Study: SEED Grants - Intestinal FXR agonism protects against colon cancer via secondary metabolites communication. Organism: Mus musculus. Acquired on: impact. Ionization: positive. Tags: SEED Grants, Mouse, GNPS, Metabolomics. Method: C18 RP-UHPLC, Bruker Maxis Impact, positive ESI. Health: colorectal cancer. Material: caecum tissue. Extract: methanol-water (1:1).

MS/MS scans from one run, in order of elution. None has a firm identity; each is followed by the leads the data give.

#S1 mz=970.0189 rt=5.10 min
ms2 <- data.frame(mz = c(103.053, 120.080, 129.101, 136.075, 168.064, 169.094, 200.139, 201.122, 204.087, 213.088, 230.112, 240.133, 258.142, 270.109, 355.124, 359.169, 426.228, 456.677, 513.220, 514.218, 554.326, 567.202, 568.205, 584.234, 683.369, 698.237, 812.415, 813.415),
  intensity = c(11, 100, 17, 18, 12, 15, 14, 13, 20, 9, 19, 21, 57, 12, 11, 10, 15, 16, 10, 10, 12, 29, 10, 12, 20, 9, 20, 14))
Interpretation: Low-mass fragments fit 103.053 C8H7+.

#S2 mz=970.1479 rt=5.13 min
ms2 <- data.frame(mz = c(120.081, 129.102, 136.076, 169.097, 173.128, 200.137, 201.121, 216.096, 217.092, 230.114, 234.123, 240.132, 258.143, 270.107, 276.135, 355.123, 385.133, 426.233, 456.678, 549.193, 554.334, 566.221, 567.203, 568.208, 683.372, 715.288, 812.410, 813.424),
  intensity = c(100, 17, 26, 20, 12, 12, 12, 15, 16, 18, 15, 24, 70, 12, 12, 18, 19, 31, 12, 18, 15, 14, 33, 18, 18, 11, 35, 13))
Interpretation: Low-mass fragments fit 136.076 C8H10NO+, 129.102 C6H13N2O+, 120.081 C8H10N+.

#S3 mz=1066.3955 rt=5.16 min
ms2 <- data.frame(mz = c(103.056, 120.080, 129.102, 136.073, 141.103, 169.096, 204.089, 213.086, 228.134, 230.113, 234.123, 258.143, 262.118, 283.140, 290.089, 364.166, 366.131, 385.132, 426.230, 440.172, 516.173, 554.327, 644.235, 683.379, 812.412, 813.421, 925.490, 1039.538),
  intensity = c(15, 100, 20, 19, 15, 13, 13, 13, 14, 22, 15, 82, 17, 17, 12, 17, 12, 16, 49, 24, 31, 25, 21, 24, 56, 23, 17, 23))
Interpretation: Low-mass fragments fit 129.102 C6H13N2O+, 120.080 C8H10N+.

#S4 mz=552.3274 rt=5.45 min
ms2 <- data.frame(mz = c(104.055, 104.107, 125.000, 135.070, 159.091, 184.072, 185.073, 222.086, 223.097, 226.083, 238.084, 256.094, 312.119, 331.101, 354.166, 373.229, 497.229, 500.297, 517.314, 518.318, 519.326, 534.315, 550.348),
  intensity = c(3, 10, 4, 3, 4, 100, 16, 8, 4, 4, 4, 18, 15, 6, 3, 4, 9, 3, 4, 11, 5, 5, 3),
  ion = c(NA, "C5H14NO+", "C2H6O4P+", NA, NA, NA, NA, NA, NA, "C7H17NO5P+", "C8H17NO5P+", "C8H19NO6P+", "C11H23NO7P+", NA, NA, NA, NA, NA, NA, NA, NA, "C26H49NO8P+ (H2O lost)", NA))
Interpretation: Tentative composition C26H51NO9P+. (p = 0.79)

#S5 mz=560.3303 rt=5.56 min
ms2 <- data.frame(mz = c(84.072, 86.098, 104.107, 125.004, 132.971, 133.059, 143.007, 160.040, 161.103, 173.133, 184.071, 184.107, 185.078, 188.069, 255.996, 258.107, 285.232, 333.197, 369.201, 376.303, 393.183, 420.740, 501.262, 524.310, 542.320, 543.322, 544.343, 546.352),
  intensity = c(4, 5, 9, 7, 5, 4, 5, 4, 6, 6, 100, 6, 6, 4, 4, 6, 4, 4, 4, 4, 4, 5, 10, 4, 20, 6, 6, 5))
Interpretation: Tentative composition C28H51NO8P+. This scan alone may not settle the call.

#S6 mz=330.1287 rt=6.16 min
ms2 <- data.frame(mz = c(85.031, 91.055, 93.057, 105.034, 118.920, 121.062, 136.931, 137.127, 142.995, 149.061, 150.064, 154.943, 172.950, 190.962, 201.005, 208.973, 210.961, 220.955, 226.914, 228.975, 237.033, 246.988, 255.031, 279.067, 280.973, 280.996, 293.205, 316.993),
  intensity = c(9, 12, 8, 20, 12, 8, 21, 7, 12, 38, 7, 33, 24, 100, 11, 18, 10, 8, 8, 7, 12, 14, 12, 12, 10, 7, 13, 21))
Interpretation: Low-mass fragments fit 91.055 C7H7+.

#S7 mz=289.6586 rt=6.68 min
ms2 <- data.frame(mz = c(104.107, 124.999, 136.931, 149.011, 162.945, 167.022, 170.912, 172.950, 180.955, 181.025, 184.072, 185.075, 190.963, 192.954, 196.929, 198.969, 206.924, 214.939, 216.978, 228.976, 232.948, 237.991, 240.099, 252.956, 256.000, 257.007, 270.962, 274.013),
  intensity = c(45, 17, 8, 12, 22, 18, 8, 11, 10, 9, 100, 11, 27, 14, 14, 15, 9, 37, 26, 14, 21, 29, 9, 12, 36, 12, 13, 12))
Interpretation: No confident match or formula.

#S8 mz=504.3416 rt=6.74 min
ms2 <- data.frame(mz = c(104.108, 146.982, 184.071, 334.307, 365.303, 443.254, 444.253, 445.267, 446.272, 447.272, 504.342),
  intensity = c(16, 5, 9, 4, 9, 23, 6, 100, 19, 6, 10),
  ion = c(NA, "C2H5NaO4P+", NA, "C20H41NNaO+ (C4H11O5P lost)", NA, NA, NA, "C21H43NaO6P+ (C3H9N lost)", NA, NA, "C24H52NNaO6P+ (precursor)"))
Interpretation: Tentatively the lipid LPC O-16:0 (C24H52NO6P, [M+Na]+). (p = 0.60)

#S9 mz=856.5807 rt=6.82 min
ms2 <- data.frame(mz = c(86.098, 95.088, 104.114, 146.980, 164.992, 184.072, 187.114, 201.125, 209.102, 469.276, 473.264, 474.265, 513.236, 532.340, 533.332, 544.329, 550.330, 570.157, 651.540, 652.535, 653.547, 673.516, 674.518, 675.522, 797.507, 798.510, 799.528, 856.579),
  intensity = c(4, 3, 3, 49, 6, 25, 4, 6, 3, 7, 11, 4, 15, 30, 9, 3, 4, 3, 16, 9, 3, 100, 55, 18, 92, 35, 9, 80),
  ion = c(NA, NA, NA, NA, "C2H7NaO5P+", NA, NA, "C12H18NaO+", NA, NA, NA, NA, "C27H39NaO6P+", NA, NA, NA, NA, NA, NA, NA, NA, NA, NA, NA, "C45H75NaO8P+ (C3H9N lost)", NA, NA, "C48H84NNaO8P+ (precursor)"))
Interpretation: Tentatively the lipid PC 40:6 (C48H84NO8P, [M+Na]+). (p = 0.54)

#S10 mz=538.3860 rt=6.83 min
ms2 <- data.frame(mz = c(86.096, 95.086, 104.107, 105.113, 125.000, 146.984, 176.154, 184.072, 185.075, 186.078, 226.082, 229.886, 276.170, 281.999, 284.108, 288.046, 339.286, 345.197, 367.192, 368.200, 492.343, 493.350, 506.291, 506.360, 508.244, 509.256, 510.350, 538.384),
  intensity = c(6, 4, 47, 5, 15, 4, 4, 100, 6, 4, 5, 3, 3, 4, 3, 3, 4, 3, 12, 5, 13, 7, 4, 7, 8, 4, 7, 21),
  ion = c("C5H12N+", "C7H11+", "C5H14NO+", NA, "C2H6O4P+", NA, NA, NA, NA, NA, NA, NA, NA, NA, NA, NA, NA, NA, NA, NA, "C25H51NO6P+ (C2H6O lost)", NA, NA, "C26H53NO6P+ (CH4O lost)", NA, NA, NA, "C27H57NO7P+ (precursor)"))
Interpretation: C27H57NO7P+; most likely C27H56NO7P as [M+H]+. No structure assigned. Likely class: Glycerophospholipids. (p = 0.90)

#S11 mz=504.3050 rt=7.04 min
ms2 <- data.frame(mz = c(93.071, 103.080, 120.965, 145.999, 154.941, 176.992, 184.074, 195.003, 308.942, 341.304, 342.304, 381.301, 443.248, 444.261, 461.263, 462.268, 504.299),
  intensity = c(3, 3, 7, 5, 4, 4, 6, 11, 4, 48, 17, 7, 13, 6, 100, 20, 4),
  ion = c(NA, NA, NA, "C4H5NO3P+", NA, NA, NA, NA, NA, "C21H41O3+ (C2H7NNaO4P lost)", NA, NA, NA, NA, "C21H43NaO7P+ (C2H5N lost)", NA, "C23H48NNaO7P+ (precursor)"))
Interpretation: Tentatively the lipid LPE 18:0 (C23H48NO7P, [M+Na]+). (p = 0.63)

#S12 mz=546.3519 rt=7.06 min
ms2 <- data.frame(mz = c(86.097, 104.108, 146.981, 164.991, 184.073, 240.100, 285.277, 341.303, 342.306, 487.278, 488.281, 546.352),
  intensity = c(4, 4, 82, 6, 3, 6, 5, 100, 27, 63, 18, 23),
  ion = c(NA, NA, "C2H5NaO4P+", NA, NA, NA, "C18H37O2+", "C21H41O3+", NA, "C23H45NaO7P+ (C3H9N lost)", NA, NA))
Interpretation: Likely the lipid LPC 18:0 (C26H54NO7P, [M+Na]+). (p = 0.76)

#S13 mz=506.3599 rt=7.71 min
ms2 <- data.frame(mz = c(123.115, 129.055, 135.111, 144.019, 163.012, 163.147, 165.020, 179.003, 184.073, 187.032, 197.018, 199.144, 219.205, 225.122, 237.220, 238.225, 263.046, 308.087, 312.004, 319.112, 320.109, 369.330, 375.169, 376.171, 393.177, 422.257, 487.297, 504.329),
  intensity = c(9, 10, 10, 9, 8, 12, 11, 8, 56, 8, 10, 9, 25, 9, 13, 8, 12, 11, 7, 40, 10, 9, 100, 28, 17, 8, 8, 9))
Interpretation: Tentative composition C26H53NO6P+. Much of the strong signal is not assigned to this ion.

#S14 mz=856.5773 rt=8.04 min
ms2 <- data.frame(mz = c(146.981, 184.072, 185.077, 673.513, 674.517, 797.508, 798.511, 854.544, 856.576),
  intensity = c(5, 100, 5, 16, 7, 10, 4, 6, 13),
  ion = c("C2H5NaO4P+", NA, NA, NA, NA, "C45H75NaO8P+ (C3H9N lost)", NA, NA, "C48H84NNaO8P+ (precursor)"))
Interpretation: Tentative composition C48H84NNaO8P+. Likely class: Glycerophospholipids. This scan alone may not settle the call. (p = 0.89)

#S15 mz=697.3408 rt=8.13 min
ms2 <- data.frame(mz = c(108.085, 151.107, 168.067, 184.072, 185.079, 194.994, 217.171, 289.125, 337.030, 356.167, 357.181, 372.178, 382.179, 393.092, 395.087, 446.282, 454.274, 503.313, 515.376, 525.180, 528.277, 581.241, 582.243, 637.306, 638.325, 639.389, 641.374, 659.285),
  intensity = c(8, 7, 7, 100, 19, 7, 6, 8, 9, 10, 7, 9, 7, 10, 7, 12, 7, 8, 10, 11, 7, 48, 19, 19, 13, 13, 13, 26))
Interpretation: Low-mass fragments fit 151.107 C5H15N2O3+.

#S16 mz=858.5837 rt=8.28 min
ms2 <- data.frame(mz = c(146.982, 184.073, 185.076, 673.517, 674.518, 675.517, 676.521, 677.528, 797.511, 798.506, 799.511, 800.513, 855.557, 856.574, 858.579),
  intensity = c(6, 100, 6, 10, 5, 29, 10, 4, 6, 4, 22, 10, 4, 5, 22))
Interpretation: Tentative composition C48H84NNaO8P+. What was isolated is the M+2 isotope of that ion. (p = 0.72)

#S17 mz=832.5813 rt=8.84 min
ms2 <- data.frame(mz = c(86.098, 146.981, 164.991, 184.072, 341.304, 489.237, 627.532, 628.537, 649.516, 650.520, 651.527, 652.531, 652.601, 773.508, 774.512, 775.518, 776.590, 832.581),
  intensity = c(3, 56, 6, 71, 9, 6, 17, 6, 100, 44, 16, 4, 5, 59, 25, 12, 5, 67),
  ion = c(NA, "C2H5NaO4P+", "C2H7NaO5P+", NA, "C21H41O3+", "C25H39NaO6P+", NA, NA, NA, NA, NA, NA, NA, "C43H75NaO8P+ (C3H9N lost)", NA, NA, NA, "C46H84NNaO8P+ (precursor)"))
Interpretation: Tentative composition C46H84NNaO8P+. Likely class: Glycerophospholipids. (p = 0.61)

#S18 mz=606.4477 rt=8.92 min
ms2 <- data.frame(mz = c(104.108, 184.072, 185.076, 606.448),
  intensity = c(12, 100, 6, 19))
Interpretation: Tentatively the lipid LPC 24:1 (C32H64NO7P, [M+H]+). (p = 0.59)

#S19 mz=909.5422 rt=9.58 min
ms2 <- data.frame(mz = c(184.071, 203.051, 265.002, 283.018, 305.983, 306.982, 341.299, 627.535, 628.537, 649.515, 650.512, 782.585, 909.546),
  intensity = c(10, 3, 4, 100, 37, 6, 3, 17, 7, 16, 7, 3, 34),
  ion = c(NA, NA, NA, "C6H13NaO9P+", NA, "C7H9NaO10P+", NA, "C41H71O4+", NA, NA, NA, NA, "C47H83NaO13P+ (precursor)"))
Interpretation: Tentatively the lipid PI 38:4 (C47H83O13P, [M+Na]+). (p = 0.55)
